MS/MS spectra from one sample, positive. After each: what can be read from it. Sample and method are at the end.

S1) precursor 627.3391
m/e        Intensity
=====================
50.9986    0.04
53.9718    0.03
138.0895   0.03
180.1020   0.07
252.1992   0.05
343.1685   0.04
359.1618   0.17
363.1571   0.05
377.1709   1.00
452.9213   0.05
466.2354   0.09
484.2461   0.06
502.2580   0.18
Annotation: Tentative composition C33H47N4O8+. Estimated probability 0.63. Observed at 3.7 min.
Fragment ions: m/z 502.2580 C31H36NO5+ | m/z 377.1709 C19H25N2O6+ | m/z 180.1020 C10H14NO2+

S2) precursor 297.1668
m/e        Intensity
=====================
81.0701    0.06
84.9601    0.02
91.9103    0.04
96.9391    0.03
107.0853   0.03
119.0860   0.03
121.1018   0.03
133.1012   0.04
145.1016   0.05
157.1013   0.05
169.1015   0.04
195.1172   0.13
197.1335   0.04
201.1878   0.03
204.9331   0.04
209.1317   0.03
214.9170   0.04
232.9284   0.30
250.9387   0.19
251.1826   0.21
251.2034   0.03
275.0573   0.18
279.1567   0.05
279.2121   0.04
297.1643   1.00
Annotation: Likely inorganic or metal-containing ion. A better scan would help confirm this. Estimated probability 0.78. Observed at 3.7 min.

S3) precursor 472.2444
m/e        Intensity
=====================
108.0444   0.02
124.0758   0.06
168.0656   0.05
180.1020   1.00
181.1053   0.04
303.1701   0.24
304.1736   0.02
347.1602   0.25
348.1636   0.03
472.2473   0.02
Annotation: Tentative composition C25H34N3O6+. A better scan would help confirm this. Estimated probability 0.90. Observed at 3.7 min.
Fragment ions: m/z 472.2473 C25H34N3O6+ precursor | m/z 347.1602 C18H23N2O5+ | m/z 303.1701 C17H23N2O3+ | m/z 180.1020 C10H14NO2+ | m/z 168.0656 C8H10NO3+ | m/z 124.0758 C7H10NO+

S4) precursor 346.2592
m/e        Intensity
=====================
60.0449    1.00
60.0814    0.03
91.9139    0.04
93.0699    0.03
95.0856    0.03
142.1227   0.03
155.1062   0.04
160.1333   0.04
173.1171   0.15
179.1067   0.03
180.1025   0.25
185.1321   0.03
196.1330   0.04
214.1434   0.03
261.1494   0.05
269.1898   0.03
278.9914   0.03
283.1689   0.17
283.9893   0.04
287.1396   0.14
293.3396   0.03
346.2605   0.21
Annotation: Tentative composition C18H36NO5+. A better scan would help confirm this. Estimated probability 0.87. Observed at 3.7 min.
Fragment ions: m/z 346.2605 C18H36NO5+ precursor | m/z 180.1025 C10H14NO2+ | m/z 173.1171 C9H17O3+ | m/z 160.1333 C8H18NO2+ | m/z 60.0449 C2H6NO+

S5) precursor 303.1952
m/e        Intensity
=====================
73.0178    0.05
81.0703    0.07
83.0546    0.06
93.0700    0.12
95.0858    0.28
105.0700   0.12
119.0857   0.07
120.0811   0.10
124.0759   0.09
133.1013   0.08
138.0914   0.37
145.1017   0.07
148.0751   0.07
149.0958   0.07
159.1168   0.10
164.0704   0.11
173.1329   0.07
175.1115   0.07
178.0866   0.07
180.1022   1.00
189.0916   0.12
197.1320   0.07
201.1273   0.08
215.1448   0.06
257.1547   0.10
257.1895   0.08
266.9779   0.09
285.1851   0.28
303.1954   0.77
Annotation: Composition C19H27O3+; not identified further. A better scan would help confirm this. Observed at 3.8 min.

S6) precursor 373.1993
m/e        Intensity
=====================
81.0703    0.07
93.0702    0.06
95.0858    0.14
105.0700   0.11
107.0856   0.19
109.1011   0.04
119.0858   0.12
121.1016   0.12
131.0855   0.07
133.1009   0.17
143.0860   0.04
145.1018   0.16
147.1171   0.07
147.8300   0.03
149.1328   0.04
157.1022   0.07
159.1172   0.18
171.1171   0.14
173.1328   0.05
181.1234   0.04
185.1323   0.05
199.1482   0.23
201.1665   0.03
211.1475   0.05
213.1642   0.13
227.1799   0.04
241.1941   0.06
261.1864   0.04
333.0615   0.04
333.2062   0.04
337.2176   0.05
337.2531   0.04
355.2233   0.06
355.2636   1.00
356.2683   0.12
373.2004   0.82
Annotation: Ion C20H30NaO5+, likely [M+Na]+ of C20H30O5; structure open. Estimated probability 0.75. Observed at 3.8 min.
Fragment ions: m/z 373.2004 C20H30NaO5+ precursor | m/z 227.1799 C17H23+ | m/z 213.1642 C16H21+ | m/z 211.1475 C16H19+ | m/z 199.1482 C15H19+ | m/z 185.1323 C14H17+ | m/z 181.1234 C11H17O2+ | m/z 173.1328 C13H17+ | m/z 171.1171 C13H15+ | m/z 159.1172 C12H15+ | m/z 157.1022 C12H13+ | m/z 149.1328 C11H17+ | m/z 147.1171 C11H15+ | m/z 145.1018 C11H13+ | m/z 143.0860 C11H11+ | m/z 133.1009 C10H13+ | m/z 131.0855 C10H11+ | m/z 121.1016 C9H13+ | m/z 119.0858 C9H11+ | m/z 109.1011 C8H13+ | m/z 107.0856 C8H11+ | m/z 105.0700 C8H9+ | m/z 95.0858 C7H11+ | m/z 93.0702 C7H9+ | m/z 81.0703 C6H9+

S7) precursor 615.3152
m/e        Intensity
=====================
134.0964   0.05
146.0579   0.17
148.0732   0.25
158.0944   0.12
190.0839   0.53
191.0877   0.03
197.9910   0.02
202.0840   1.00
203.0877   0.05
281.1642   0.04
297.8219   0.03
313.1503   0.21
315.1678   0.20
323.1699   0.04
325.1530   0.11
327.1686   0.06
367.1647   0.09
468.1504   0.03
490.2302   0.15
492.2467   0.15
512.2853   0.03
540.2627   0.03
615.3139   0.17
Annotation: Tentatively Urobilinogen, CCC1=C(C)C(Cc2[nH]c(Cc3[nH]c(CC4NC(=O)C(C)=C4CC)c(C)c3CCC(=O)O)c(CCC(=O)O)c2C)NC1=O (C33H44N4O6, [M+Na]+). Class: Tetrapyrroles and derivatives. Estimated probability 0.67. Observed at 3.8 min.
Possible structures for C33H44N4O6 [M+Na]+ (probability): 0.67 Urobilinogen, CCC1=C(C)C(Cc2[nH]c(Cc3[nH]c(CC4NC(=O)C(C)=C4CC)c(C)c3CCC(=O)O)c(CCC(=O)O)c2C)NC1=O | 0.08 CCC1=C(C)C(Cc2[nH]c(Cc3[nH]c(CC4NC(=O)C(CC)=C4C)c(C)c3CCC(=O)O)c(CCC(=O)O)c2C)NC1=O | 0.25 not listed
Fragment ions: m/z 615.3139 C33H44N4NaO6+ precursor | m/z 492.2467 C26H35N3NaO5+ | m/z 490.2302 C26H33N3NaO5+ | m/z 367.1647 C21H23N2O4+ | m/z 327.1686 C17H24N2NaO3+ | m/z 325.1530 C17H22N2NaO3+ | m/z 315.1678 C16H24N2NaO3+ | m/z 313.1503 C13H21N4O5+ | m/z 202.0840 C10H13NNaO2+ | m/z 190.0839 C9H13NNaO2+ | m/z 158.0944 C9H13NNa+ | m/z 148.0732 C7H11NNaO+ | m/z 146.0579 C7H9NNaO+ | m/z 134.0964 C9H12N+

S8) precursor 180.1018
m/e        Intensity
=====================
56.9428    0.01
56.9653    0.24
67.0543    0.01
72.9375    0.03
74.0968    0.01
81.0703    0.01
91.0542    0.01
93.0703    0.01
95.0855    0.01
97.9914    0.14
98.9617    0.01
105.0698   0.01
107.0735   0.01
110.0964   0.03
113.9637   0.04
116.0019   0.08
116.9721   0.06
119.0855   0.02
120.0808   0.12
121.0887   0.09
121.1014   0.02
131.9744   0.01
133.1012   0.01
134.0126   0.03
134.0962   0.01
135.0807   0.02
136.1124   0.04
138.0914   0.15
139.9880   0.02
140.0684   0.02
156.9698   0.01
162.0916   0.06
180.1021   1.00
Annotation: Composition C10H14NO2+; not identified further. A better scan would help confirm this. Observed at 3.8 min.

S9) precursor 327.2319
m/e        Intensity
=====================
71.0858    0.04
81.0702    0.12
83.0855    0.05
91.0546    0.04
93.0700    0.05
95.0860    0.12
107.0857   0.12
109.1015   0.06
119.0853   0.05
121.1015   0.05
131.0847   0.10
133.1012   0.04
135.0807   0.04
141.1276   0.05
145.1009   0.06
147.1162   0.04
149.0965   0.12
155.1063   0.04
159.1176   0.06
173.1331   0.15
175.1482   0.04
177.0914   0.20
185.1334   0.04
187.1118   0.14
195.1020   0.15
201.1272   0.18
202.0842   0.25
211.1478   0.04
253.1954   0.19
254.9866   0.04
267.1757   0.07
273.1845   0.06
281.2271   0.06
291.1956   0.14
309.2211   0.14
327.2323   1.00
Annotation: Composition C22H31O2+; not identified further. Estimated probability 0.99. Observed at 3.8 min.
Fragment ions: m/z 327.2323 C22H31O2+ precursor | m/z 309.2211 C22H29O+ | m/z 281.2271 C21H29+ | m/z 273.1845 C18H25O2+ | m/z 253.1954 C19H25+ | m/z 211.1478 C16H19+ | m/z 201.1272 C14H17O+ | m/z 187.1118 C13H15O+ | m/z 185.1334 C14H17+ | m/z 177.0914 C11H13O2+ | m/z 175.1482 C13H19+ | m/z 173.1331 C13H17+ | m/z 159.1176 C12H15+ | m/z 155.1063 C9H15O2+ | m/z 149.0965 C10H13O+ | m/z 147.1162 C11H15+ | m/z 145.1009 C11H13+ | m/z 141.1276 C9H17O+ | m/z 135.0807 C9H11O+ | m/z 133.1012 C10H13+ | m/z 121.1015 C9H13+ | m/z 119.0853 C9H11+ | m/z 109.1015 C8H13+ | m/z 107.0857 C8H11+ | m/z 95.0860 C7H11+ | m/z 93.0700 C7H9+ | m/z 91.0546 C7H7+ | m/z 83.0855 C6H11+ | m/z 81.0702 C6H9+ | m/z 71.0858 C5H11+

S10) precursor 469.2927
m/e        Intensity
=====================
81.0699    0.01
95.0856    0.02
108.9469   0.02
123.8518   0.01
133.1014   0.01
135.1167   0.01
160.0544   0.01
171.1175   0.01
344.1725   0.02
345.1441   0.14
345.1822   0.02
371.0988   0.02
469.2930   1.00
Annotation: Composition C27H42NaO5+; not identified further. This ion alone may not settle the call. Observed at 3.8 min.

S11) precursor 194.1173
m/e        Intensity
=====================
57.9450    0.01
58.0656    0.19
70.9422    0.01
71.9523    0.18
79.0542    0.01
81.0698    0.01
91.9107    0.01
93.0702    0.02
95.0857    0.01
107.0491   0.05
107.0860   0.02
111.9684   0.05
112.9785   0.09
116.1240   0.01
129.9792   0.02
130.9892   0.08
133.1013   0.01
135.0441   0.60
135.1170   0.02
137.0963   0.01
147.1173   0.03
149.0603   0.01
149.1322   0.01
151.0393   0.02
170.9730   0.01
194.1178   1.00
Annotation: Ion C11H16NO2+, likely [M]+ of C11H16NO2; structure open. Estimated probability 0.80. Observed at 3.9 min.
Possible structures for C11H16NO2 [M]+ (probability): 0.48 (4-carboxyphenyl)methyl-trimethylazanium, C[N+](C)(C)Cc1ccc(C(=O)O)cc1 | 0.03 (3-carboxyphenyl)methyl-trimethylazanium, C[N+](C)(C)Cc1cccc(C(=O)O)c1 | 0.49 not listed
Fragment ions: m/z 194.1178 C11H16NO2+ precursor | m/z 135.0441 C8H7O2+ | m/z 107.0491 C7H7O+ | m/z 58.0656 C3H8N+

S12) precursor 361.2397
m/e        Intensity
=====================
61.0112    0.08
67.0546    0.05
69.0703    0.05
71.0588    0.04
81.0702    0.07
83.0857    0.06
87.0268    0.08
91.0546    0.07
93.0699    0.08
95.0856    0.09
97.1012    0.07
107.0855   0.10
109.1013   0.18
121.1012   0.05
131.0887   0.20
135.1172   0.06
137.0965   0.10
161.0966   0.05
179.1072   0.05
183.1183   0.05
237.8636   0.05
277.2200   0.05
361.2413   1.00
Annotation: Small ions: 137.0965 C9H13O+, 135.1172 C10H15+, 121.1012 C9H13+, 109.1013 C8H13+, 107.0855 C8H11+, 97.1012 C7H13+, 95.0856 C7H11+, 93.0699 C7H9+, 91.0546 C7H7+, 83.0857 C6H11+, 81.0702 C6H9+, 69.0703 C5H9+, 67.0546 C5H7+. Possible markers: 91.0546 (benzyl or tropylium). Candidate ion formulas, none certain: C19H37O4S+ 0.09. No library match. Observed at 3.9 min.

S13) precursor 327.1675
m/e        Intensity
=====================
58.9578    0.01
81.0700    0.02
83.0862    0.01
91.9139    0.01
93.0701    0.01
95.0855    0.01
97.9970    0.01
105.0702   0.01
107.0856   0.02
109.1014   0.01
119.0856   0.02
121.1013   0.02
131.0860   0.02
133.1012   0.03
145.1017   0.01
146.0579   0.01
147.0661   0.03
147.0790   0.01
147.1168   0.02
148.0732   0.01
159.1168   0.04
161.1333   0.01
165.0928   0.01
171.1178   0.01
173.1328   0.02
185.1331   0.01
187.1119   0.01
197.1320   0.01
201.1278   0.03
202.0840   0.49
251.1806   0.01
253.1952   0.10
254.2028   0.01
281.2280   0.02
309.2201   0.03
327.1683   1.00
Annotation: Small ions: 159.1168 C12H15+, 133.1012 C10H13+. Formula: undetermined. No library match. Observed at 3.9 min.

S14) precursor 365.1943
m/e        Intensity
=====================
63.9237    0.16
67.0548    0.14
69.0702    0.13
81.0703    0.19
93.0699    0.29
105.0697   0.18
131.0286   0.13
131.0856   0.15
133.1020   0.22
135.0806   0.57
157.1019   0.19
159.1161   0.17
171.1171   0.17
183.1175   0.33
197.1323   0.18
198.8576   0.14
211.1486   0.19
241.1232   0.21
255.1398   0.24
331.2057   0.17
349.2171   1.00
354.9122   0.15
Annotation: Tentative composition C20H29O6+. A better scan would help confirm this. Estimated probability 0.79. Observed at 3.9 min.
Fragment ions: m/z 211.1486 C16H19+ | m/z 197.1323 C15H17+ | m/z 183.1175 C14H15+ | m/z 171.1171 C13H15+ | m/z 159.1161 C12H15+ | m/z 157.1019 C12H13+ | m/z 135.0806 C9H11O+ | m/z 133.1020 C10H13+ | m/z 131.0856 C10H11+ | m/z 105.0697 C8H9+ | m/z 93.0699 C7H9+ | m/z 81.0703 C6H9+ | m/z 69.0702 C5H9+ | m/z 67.0548 C5H7+

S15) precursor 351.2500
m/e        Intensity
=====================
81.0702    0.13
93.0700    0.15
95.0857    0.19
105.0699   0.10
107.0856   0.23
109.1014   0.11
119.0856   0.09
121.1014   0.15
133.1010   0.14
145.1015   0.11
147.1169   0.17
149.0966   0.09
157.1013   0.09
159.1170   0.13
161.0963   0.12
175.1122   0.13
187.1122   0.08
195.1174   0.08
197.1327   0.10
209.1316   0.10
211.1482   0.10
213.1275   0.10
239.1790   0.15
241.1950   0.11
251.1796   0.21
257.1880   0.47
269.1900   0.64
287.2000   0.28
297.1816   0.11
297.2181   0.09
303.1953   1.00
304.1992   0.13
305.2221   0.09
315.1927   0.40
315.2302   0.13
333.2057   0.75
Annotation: Mass differences fit 2 H2O to 315.2302. Small ions: 149.0966 C10H13O+, 147.1169 C11H15+, 145.1015 C11H13+, 133.1010 C10H13+, 121.1014 C9H13+, 119.0856 C9H11+, 109.1014 C8H13+, 107.0856 C8H11+, 105.0699 C8H9+, 95.0857 C7H11+, 93.0700 C7H9+, 81.0702 C6H9+. Formula: undetermined. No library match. Observed at 4.0 min.

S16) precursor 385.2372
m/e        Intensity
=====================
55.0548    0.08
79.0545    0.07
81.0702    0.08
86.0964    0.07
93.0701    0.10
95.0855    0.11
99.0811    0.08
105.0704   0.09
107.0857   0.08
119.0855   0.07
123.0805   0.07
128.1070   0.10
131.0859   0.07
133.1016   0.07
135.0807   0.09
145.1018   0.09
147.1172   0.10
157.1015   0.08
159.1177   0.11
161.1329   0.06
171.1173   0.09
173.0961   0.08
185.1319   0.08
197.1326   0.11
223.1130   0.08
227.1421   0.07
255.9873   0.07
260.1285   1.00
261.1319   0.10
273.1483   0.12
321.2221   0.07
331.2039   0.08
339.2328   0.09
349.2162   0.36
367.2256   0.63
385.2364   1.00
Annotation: Composition C24H33O4+; not identified further. Observed at 4.0 min.

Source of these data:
Source: Rattus norvegicus
Mass spectrometer: Q Exactive
Study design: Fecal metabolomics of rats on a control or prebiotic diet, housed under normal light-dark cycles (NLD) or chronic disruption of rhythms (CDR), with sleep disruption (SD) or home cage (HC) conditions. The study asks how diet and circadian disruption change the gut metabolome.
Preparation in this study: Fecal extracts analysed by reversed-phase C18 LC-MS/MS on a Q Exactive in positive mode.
Run details: treatment: prebiotic diet; setting: chronic disruption of rhythms; material: feces
Study: ONR Primary - Rat - fecal
